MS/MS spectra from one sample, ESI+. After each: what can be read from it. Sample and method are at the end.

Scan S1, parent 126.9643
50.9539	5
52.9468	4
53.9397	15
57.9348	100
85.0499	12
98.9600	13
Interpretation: Reads as inorganic or metal-containing ion. Estimated probability 0.80.

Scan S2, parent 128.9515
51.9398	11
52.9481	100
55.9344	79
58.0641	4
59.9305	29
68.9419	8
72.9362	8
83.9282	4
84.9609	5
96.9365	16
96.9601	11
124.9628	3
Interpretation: Reads as inorganic or metal-containing ion. Estimated probability 0.80.

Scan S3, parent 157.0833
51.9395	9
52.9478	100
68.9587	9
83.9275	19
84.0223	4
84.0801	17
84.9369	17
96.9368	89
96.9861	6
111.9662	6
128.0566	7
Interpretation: Reads as inorganic or metal-containing ion. Estimated probability 0.80.

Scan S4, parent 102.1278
41.0390	5	C3H5+ (loss of C3H11N)
44.0494	15	C2H6N+ (loss of C4H10)
46.0291	11
46.0653	45	C2H8N+ (loss of C4H8)
57.9353	3
58.0653	100	C3H8N+ (loss of C3H8)
60.0813	3
72.0806	23	C4H10N+ (loss of C2H6)
74.0966	51	C4H12N+ (loss of C2H4)
102.1270	80	C6H16N+ (precursor)
Interpretation: [M+H]+ of C6H15N, probably Triethylamine, CCN(CC)CC. Likely class: Organonitrogen compounds. Estimated probability 0.80.
Candidates for C6H15N [M+H]+, with the chance of each: Triethylamine, CCN(CC)CC (0.80); other (0.20)

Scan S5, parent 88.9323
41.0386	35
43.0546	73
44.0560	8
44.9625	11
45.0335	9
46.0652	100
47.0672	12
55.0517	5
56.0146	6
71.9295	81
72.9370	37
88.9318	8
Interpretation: Probably not a sample metabolite as such: iron adduct ion, FeHO2+. Estimated probability 0.97.

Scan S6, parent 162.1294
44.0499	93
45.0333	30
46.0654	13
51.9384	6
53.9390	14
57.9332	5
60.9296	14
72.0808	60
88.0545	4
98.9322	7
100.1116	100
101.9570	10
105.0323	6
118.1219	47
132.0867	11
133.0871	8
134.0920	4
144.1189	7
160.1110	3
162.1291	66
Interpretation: Low-mass fragments fit 100.1116 C6H14N+, 72.0808 C4H10N+, 46.0654 C2H8N+, 44.0499 C2H6N+. No formula scored well. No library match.

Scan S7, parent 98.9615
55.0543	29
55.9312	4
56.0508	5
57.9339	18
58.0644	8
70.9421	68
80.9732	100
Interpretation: Reads as inorganic or metal-containing ion. Estimated probability 0.80.

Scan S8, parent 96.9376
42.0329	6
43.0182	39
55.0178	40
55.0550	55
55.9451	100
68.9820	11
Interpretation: No formula scored well. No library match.

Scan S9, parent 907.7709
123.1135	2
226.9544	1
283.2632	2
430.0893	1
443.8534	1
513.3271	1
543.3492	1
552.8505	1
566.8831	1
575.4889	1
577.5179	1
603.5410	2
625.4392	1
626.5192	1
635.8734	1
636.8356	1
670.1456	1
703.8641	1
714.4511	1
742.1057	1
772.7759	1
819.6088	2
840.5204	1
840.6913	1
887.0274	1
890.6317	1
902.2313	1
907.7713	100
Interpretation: Tentative composition C57H104NaO6+.

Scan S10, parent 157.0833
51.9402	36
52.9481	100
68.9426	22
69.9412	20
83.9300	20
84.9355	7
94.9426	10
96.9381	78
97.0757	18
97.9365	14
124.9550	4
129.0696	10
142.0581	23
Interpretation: Reads as inorganic or metal-containing ion. Estimated probability 0.80.

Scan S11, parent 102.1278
41.0397	9
44.0500	22	C2H6N+ (loss of C4H10)
46.0289	9
46.0655	36	C2H8N+ (loss of C4H8)
56.9434	4
57.0695	6	C4H9+ (loss of C2H7N)
57.9340	4
58.0657	100	C3H8N+ (loss of C3H8)
72.0808	47	C4H10N+ (loss of C2H6)
73.9382	7
74.0600	3
74.0968	74	C4H12N+ (loss of C2H4)
102.1277	66	C6H16N+ (precursor)
Interpretation: [M+H]+ of C6H15N, probably Triethylamine, CCN(CC)CC. Likely class: Organonitrogen compounds. Estimated probability 0.80.
Candidates for C6H15N [M+H]+, with the chance of each: Triethylamine, CCN(CC)CC (0.80); other (0.20)

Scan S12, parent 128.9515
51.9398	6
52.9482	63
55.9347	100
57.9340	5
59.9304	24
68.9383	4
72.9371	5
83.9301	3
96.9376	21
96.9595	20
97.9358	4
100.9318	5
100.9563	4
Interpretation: Reads as inorganic or metal-containing ion. Estimated probability 0.80.

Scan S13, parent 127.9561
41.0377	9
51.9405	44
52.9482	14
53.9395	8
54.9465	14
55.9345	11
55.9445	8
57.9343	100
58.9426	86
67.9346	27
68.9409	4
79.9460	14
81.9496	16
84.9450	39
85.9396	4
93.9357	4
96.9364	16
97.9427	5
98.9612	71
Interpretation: Reads as inorganic or metal-containing ion. Estimated probability 0.80.

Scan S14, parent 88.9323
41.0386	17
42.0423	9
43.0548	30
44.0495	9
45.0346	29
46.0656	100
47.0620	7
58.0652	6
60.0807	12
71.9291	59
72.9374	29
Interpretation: Probably not a sample metabolite as such: iron adduct ion, FeHO2+. Estimated probability 0.97.

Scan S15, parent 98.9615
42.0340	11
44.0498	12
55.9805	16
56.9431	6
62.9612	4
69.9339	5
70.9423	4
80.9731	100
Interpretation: Reads as inorganic or metal-containing ion. Estimated probability 0.80.

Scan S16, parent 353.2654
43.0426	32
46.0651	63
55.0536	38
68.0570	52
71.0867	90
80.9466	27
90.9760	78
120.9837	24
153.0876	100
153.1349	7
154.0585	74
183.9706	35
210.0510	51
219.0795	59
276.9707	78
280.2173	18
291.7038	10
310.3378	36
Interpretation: Low-mass fragments fit 55.0536 C4H7+, 46.0651 C2H8N+. No formula scored well. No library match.

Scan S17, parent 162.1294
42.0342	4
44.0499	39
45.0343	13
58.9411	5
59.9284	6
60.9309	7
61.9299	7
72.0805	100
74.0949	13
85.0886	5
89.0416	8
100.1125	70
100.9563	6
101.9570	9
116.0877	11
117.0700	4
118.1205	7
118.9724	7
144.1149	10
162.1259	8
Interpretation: Losses from the precursor: C2H6O to 116.0877. Low-mass fragments fit 72.0805 C4H10N+, 44.0499 C2H6N+. No formula scored well. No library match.

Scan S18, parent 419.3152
43.0540	12	C3H7+
57.0698	96	C4H9+
58.0746	8
64.9766	13
71.0856	94	C5H11+
72.0871	5
73.0454	7
85.1007	35	C6H13+
86.1038	12
90.9753	7
97.0658	9
121.0260	8
149.0224	100	C8H5O3+
201.1062	3
212.9015	3
237.0757	7
238.0746	4
292.8155	4
298.2387	5
326.0333	7
341.8493	7
355.0628	8
387.8632	5
402.2274	8
Interpretation: Tentative composition C26H43O4+. The call may need more than this one scan. Estimated probability 0.68.

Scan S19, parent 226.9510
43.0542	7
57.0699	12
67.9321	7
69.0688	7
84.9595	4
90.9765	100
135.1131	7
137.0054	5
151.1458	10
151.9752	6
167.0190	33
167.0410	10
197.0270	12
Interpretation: No formula scored well. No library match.

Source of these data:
Species: Homo sapiens
Instrument: 6545 Q-TOF LC/MS
Study: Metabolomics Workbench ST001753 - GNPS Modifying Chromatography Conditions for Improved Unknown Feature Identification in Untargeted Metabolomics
